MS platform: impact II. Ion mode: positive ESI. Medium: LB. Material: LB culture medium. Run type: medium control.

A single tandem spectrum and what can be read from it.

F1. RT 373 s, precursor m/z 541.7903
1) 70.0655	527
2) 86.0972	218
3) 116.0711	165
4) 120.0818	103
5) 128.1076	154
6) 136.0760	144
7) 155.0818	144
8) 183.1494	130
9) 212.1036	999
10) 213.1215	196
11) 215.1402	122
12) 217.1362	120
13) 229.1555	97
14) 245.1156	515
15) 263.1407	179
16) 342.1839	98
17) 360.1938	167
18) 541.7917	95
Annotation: Low-mass fragments fit 128.1076 C7H14NO+, 116.0711 C5H10NO2+, 86.0972 C5H12N+, 70.0655 C4H8N+.
